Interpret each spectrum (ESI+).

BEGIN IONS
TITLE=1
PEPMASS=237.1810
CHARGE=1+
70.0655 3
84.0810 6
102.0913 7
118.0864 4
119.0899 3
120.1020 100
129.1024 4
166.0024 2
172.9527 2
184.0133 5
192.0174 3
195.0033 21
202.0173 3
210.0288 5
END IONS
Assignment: Ion formula probably C10H25N2O4+. Another ion of the same compound would help confirm this. Elutes at 0.3 min.

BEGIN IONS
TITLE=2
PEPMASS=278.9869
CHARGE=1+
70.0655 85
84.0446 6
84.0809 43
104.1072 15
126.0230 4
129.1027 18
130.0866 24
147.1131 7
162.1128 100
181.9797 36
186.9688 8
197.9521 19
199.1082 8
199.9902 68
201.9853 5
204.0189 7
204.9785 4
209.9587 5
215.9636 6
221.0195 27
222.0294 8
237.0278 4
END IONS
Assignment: The ion is C6H12KN2O4S2+. Class: Carboxylic acids and derivatives. Another ion of the same compound would help confirm this. Elutes at 0.3 min.

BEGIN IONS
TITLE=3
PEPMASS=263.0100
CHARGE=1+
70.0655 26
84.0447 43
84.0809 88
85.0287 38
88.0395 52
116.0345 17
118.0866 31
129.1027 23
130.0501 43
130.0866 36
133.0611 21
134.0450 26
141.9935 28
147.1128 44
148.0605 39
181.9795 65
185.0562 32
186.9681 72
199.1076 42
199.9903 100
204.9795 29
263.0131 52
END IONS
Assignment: By mass alone: 116.0345 C4H6NO3+, 88.0395 C3H6NO2+, 84.0447 C4H6NO+. Commonly read as 84.0447 (glutamate or glutamine fragment), though other structures fit. Formula: undetermined. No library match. Elutes at 0.3 min.

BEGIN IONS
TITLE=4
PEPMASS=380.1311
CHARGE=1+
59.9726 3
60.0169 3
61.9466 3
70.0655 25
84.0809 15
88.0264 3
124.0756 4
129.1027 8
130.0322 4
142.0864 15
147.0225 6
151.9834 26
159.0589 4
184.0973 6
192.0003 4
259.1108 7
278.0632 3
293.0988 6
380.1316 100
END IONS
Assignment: By mass alone: 129.1027 C6H13N2O+, 84.0809 C5H10N+, 70.0655 C4H8N+. Commonly read as 84.0809 (lysine or pipecolate immonium), 70.0655 (proline immonium), though other structures fit. Formula candidates: C14H26N3O5S2+, score 0.34. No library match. Elutes at 0.5 min.

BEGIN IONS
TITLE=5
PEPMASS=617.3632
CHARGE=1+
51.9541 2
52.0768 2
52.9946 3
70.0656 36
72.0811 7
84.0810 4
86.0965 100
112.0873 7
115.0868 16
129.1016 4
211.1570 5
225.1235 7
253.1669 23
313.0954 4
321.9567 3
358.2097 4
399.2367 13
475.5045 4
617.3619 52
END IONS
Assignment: C26H49N8O9+; most likely C26H48N8O9 as [M+H]+. No structure assigned. Elutes at 2.5 min.

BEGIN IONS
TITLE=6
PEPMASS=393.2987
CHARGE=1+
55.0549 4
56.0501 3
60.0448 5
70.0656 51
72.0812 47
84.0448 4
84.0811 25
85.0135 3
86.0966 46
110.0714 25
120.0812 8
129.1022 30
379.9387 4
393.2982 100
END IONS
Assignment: By mass alone: 86.0966 C5H12N+, 72.0812 C4H10N+, 70.0656 C4H8N+. Commonly read as 86.0966 (leucine or isoleucine immonium), 70.0656 (proline immonium), though other structures fit. Formula: undetermined. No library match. Elutes at 2.6 min.

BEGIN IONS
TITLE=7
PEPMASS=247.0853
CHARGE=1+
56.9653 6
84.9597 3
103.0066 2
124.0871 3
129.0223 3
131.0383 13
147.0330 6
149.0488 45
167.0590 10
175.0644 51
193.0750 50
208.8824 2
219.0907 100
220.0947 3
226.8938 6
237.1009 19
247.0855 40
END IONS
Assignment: Reads as calcium adduct ion (CaC9H19O5+). Elutes at 2.9 min.

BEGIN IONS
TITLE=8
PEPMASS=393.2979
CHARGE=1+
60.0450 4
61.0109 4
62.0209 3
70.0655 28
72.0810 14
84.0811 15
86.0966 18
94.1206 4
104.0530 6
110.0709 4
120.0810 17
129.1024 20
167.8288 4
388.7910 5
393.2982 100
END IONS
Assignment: By mass alone: 129.1024 C6H13N2O+, 86.0966 C5H12N+, 70.0655 C4H8N+. Commonly read as 86.0966 (leucine or isoleucine immonium), 70.0655 (proline immonium), though other structures fit. Formula candidates: C20H37N6O2+, score 0.22. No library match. Elutes at 3.1 min.

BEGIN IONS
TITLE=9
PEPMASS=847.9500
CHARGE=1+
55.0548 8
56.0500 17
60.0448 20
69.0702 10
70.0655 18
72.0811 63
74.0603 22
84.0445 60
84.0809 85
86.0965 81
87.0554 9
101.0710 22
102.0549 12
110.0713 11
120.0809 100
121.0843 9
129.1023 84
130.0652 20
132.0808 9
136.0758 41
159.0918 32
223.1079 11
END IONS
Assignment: By mass alone: 120.0809 C8H10N+, 86.0965 C5H12N+, 84.0809 C5H10N+. Commonly read as 120.0809 (phenylalanine immonium), 86.0965 (leucine or isoleucine immonium), 84.0809 (lysine or pipecolate immonium), though other structures fit. Formula: undetermined. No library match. Elutes at 3.9 min.

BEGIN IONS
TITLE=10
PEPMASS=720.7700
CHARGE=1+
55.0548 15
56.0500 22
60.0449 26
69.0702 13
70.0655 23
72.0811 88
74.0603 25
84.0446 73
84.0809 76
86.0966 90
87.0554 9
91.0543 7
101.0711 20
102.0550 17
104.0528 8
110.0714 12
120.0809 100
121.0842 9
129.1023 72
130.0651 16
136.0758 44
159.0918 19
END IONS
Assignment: By mass alone: 120.0809 C8H10N+, 86.0966 C5H12N+, 72.0811 C4H10N+. Commonly read as 120.0809 (phenylalanine immonium), 86.0966 (leucine or isoleucine immonium), though other structures fit. Formula candidates: C47H98N3O+, score 0.14. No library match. Elutes at 3.9 min.

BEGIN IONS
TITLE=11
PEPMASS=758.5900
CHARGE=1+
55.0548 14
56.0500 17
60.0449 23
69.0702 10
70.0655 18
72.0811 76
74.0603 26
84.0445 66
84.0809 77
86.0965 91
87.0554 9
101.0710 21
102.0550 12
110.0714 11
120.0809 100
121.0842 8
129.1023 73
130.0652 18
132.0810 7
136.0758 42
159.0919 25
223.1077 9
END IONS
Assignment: By mass alone: 120.0809 C8H10N+, 86.0965 C5H12N+, 84.0809 C5H10N+. Commonly read as 120.0809 (phenylalanine immonium), 86.0965 (leucine or isoleucine immonium), 84.0809 (lysine or pipecolate immonium), though other structures fit. Formula candidates: C41H80N3O9+, score 0.15. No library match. Elutes at 4.0 min.

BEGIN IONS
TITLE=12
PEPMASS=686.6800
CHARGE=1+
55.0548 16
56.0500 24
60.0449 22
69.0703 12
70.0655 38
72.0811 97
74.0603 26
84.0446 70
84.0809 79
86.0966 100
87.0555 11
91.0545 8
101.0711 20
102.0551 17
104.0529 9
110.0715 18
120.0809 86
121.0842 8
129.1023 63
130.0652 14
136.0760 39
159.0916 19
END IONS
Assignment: By mass alone: 120.0809 C8H10N+, 86.0966 C5H12N+, 72.0811 C4H10N+. Commonly read as 120.0809 (phenylalanine immonium), 86.0966 (leucine or isoleucine immonium), though other structures fit. Formula candidates: C46H88NO2+, score 0.66. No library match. Elutes at 4.0 min.

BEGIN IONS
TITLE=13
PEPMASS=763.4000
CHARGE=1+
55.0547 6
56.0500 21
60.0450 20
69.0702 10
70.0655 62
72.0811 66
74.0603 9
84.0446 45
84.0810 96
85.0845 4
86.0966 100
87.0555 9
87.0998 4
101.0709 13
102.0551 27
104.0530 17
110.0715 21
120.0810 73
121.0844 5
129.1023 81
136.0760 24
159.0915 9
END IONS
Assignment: By mass alone: 120.0810 C8H10N+, 86.0966 C5H12N+, 84.0810 C5H10N+. Commonly read as 120.0810 (phenylalanine immonium), 86.0966 (leucine or isoleucine immonium), 84.0810 (lysine or pipecolate immonium), though other structures fit. Formula: undetermined. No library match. Elutes at 4.0 min.

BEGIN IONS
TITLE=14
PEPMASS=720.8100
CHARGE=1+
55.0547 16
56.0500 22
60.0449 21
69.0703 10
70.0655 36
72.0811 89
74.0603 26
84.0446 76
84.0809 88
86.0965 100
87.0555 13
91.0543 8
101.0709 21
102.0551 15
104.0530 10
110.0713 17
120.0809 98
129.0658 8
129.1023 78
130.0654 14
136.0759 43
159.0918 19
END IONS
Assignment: By mass alone: 120.0809 C8H10N+, 86.0965 C5H12N+, 72.0811 C4H10N+. Commonly read as 120.0809 (phenylalanine immonium), 86.0965 (leucine or isoleucine immonium), though other structures fit. Formula: undetermined. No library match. Elutes at 4.0 min.

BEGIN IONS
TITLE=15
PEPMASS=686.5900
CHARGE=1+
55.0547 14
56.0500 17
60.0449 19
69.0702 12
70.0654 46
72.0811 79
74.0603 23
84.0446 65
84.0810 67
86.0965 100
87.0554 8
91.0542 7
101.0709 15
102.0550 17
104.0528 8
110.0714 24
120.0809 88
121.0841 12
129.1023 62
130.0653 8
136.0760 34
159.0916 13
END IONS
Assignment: By mass alone: 120.0809 C8H10N+, 86.0965 C5H12N+, 72.0811 C4H10N+. Commonly read as 120.0809 (phenylalanine immonium), 86.0965 (leucine or isoleucine immonium), though other structures fit. Formula: undetermined. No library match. Elutes at 4.1 min.

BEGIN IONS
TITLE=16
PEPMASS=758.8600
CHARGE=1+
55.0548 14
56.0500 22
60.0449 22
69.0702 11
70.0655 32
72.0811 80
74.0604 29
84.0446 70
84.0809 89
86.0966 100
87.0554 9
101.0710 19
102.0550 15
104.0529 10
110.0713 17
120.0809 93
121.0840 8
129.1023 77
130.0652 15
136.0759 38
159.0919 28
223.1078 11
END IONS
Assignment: By mass alone: 120.0809 C8H10N+, 86.0966 C5H12N+, 84.0809 C5H10N+. Commonly read as 120.0809 (phenylalanine immonium), 86.0966 (leucine or isoleucine immonium), 84.0809 (lysine or pipecolate immonium), though other structures fit. Formula: undetermined. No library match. Elutes at 4.1 min.

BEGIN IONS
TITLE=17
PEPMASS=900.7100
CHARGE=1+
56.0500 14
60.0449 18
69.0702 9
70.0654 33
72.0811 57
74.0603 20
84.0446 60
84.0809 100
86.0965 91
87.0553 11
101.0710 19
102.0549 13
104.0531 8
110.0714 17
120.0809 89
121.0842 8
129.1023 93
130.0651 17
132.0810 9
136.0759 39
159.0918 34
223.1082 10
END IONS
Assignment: By mass alone: 120.0809 C8H10N+, 86.0965 C5H12N+, 84.0809 C5H10N+. Commonly read as 120.0809 (phenylalanine immonium), 86.0965 (leucine or isoleucine immonium), 84.0809 (lysine or pipecolate immonium), though other structures fit. Formula: undetermined. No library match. Elutes at 4.2 min.

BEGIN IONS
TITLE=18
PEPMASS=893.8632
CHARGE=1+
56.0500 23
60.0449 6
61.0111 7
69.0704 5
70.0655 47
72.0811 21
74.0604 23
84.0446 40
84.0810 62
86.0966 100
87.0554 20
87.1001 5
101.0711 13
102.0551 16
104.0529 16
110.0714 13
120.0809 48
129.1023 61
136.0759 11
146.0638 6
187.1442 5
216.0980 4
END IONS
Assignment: By mass alone: 129.1023 C6H13N2O+, 86.0966 C5H12N+, 84.0810 C5H10N+. Commonly read as 86.0966 (leucine or isoleucine immonium), 84.0810 (lysine or pipecolate immonium), though other structures fit. Formula: undetermined. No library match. Elutes at 4.2 min.

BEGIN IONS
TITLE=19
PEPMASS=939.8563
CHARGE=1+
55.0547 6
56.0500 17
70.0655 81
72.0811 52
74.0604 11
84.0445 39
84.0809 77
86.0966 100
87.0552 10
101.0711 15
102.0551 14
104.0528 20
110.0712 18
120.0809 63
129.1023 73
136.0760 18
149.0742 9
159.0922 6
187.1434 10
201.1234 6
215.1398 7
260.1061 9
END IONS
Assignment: By mass alone: 86.0966 C5H12N+, 84.0809 C5H10N+, 70.0655 C4H8N+. Commonly read as 86.0966 (leucine or isoleucine immonium), 84.0809 (lysine or pipecolate immonium), 70.0655 (proline immonium), though other structures fit. Formula: undetermined. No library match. Elutes at 4.2 min.

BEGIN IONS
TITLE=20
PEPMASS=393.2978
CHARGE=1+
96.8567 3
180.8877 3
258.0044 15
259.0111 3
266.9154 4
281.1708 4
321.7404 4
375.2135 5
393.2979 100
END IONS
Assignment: The ion is C22H42NaO4+. Another ion of the same compound would help confirm this. Elutes at 4.3 min.

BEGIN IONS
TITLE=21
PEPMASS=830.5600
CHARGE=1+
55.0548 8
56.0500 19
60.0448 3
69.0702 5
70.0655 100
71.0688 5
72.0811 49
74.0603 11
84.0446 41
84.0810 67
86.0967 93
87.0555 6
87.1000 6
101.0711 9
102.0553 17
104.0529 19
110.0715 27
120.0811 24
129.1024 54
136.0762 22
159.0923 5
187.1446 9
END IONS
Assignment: By mass alone: 86.0967 C5H12N+, 84.0810 C5H10N+, 70.0655 C4H8N+. Commonly read as 86.0967 (leucine or isoleucine immonium), 84.0810 (lysine or pipecolate immonium), 70.0655 (proline immonium), though other structures fit. Formula: undetermined. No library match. Elutes at 4.3 min.

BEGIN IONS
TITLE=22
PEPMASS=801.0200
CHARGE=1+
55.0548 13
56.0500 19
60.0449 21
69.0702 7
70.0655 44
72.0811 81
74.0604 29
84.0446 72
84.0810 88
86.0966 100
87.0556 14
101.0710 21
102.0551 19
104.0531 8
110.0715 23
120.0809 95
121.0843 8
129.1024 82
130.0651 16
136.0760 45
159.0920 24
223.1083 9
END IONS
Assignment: By mass alone: 120.0809 C8H10N+, 86.0966 C5H12N+, 84.0810 C5H10N+. Commonly read as 120.0809 (phenylalanine immonium), 86.0966 (leucine or isoleucine immonium), 84.0810 (lysine or pipecolate immonium), though other structures fit. Formula: undetermined. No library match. Elutes at 4.3 min.

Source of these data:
Organism: Mus musculus
Mass spectrometer: Q Exactive
Sample: material: ileum; extract: methanol-water (1:1); method: reverse phase C18, positive ESI, Q Exactive
Data set: ABX 3D Mouse Plates 1-16
Tags: 3DMouse
MassIVE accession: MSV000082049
